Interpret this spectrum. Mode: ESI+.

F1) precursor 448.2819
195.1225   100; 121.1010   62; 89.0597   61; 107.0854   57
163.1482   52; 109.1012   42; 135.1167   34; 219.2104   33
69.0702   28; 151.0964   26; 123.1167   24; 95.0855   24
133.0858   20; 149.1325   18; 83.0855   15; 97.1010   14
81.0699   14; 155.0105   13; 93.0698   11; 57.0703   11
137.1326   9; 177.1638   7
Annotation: Ranked ion formulas (unconfirmed): C22H43NO6P+, score 0.77. Top candidate: [M+H]+ of C22H42NO6P. Under C22H43NO6P+: main product ions: 219.2104 C16H27+, 177.1638 C13H21+, 163.1482 C12H19+, 155.0105 C3H8O5P+, 149.1325 C11H17+, 137.1326 C10H17+, 135.1167 C10H15+, 123.1167 C9H15+, 109.1012 C8H13+, 107.0854 C8H11+, 97.1010 C7H13+, 95.0855 C7H11+, 93.0698 C7H9+, 83.0855 C6H11+, 81.0699 C6H9+, 69.0702 C5H9+, 57.0703 C4H9+. Retention 373 s.

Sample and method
Source given for the study: environmental samples
MS platform: Q Exactive
Study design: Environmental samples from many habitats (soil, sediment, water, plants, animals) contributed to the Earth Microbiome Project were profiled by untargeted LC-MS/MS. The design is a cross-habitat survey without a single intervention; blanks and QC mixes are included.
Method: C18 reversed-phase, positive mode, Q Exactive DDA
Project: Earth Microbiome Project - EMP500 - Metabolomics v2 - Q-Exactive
